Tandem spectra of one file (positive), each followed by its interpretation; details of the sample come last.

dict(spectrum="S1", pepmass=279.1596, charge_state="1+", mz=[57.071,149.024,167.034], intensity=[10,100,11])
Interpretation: No confident formula. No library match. Eluted at 2505 s.

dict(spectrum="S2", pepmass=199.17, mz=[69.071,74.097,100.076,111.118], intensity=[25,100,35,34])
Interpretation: Low-mass fragments fit 111.118 C8H15+. No confident formula. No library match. Eluted at 2507 s.

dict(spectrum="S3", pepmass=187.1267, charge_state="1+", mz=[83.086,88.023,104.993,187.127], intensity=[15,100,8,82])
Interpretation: Low-mass fragments fit 83.086 C6H11+. No confident formula. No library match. Eluted at 2508 s.

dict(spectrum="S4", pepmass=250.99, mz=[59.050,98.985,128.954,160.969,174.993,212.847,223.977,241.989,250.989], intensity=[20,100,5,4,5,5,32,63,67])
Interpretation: Reads as inorganic or metal-containing ion. Confidence 0.80. Eluted at 2512 s.

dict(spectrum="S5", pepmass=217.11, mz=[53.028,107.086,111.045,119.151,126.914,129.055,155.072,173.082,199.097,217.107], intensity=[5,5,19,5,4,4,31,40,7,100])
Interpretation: Low-mass fragments fit 155.072 C8H11O3+, 107.086 C8H11+. No confident formula. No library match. Eluted at 2517 s.

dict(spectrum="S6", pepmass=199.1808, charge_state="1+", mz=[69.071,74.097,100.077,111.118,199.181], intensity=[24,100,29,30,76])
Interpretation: Low-mass fragments fit 111.118 C8H15+, 100.077 C5H10NO+. No confident formula. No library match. Eluted at 2520 s.

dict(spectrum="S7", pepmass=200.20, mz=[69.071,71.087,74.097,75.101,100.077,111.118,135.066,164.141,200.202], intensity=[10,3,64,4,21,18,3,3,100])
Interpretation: Low-mass fragments fit 111.118 C8H15+, 100.077 C5H10NO+. No confident formula. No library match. Eluted at 2520 s.

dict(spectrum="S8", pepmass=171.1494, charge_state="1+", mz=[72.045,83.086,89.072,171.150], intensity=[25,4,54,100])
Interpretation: Low-mass fragments fit 89.072 C3H9N2O+, 83.086 C6H11+. No confident formula. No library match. Eluted at 2521 s.

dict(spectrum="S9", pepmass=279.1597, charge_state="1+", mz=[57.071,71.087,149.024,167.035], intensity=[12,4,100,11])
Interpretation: No confident formula. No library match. Eluted at 2526 s.

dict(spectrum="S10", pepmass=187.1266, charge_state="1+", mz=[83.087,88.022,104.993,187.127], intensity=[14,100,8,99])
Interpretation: No confident formula. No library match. Eluted at 2540 s.

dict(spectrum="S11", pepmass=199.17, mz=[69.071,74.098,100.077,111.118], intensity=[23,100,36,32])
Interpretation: Low-mass fragments fit 111.118 C8H15+, 69.071 C5H9+. No confident formula. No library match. Eluted at 2541 s.

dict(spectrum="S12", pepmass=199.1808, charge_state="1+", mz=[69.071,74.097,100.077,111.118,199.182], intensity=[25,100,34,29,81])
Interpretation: Low-mass fragments fit 111.118 C8H15+, 100.077 C5H10NO+. No confident formula. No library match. Eluted at 2542 s.

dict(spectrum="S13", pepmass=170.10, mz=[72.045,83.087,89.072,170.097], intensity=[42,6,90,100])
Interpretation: Low-mass fragments fit 83.087 C6H11+. No confident formula. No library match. Eluted at 2542 s.

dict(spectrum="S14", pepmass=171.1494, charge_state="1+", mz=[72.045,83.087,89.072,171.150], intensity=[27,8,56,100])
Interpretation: Low-mass fragments fit 89.072 C3H9N2O+, 83.087 C6H11+. No confident formula. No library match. Eluted at 2542 s.

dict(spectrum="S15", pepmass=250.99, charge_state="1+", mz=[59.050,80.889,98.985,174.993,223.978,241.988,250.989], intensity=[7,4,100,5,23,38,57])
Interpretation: Reads as inorganic or metal-containing ion. Confidence 0.80. Eluted at 2545 s.

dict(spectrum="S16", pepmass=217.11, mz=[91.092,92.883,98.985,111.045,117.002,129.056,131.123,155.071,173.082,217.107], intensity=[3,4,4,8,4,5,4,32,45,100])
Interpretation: Low-mass fragments fit 129.056 C6H9O3+, 111.045 C6H7O2+. No confident formula. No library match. Eluted at 2551 s.

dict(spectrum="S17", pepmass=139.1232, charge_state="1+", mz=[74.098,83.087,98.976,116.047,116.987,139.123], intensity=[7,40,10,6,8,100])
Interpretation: Low-mass fragments fit 83.087 C6H11+. No confident formula. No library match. Eluted at 2554 s.

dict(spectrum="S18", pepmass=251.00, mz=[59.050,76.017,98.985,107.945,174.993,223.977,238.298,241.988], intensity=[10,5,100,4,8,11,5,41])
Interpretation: Reads as inorganic or metal-containing ion. Confidence 0.80. Eluted at 2555 s.

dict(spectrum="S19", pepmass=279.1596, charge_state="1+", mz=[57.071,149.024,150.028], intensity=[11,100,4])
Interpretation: No confident formula. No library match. Eluted at 2558 s.

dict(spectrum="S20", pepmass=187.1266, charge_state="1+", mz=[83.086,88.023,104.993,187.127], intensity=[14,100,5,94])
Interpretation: Low-mass fragments fit 83.086 C6H11+. No confident formula. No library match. Eluted at 2561 s.

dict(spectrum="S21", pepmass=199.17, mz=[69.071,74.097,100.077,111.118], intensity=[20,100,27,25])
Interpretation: Low-mass fragments fit 111.118 C8H15+. No confident formula. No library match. Eluted at 2563 s.

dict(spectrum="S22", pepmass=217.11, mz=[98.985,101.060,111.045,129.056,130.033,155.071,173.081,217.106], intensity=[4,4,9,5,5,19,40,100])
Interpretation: Low-mass fragments fit 129.056 C6H9O3+. No confident formula. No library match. Eluted at 2573 s.

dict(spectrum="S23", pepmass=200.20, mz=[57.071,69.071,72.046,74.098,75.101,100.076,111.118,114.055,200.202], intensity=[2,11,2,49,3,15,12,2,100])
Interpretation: Low-mass fragments fit 111.118 C8H15+, 100.076 C5H10NO+. No confident formula. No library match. Eluted at 2574 s.

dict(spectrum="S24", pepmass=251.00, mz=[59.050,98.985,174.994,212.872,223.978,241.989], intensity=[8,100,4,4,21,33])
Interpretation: Reads as inorganic or metal-containing ion. Confidence 0.80. Eluted at 2578 s.

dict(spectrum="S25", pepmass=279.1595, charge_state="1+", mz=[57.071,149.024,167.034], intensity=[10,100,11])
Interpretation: No confident formula. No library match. Eluted at 2579 s.

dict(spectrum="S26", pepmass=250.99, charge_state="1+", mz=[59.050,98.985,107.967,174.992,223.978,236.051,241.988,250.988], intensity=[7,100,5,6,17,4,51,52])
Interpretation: Reads as inorganic or metal-containing ion. Confidence 0.80. Eluted at 2579 s.

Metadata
Species: Pseudomonas_sp
Acquired on: Q Exactive
Preparation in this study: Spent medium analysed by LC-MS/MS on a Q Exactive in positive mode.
Strain: URHB0015
Method: Q Exactive, positive mode, LC-MS/MS
Treatment: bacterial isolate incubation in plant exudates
Material: spent medium
Project: Avena isolates exudates uptake
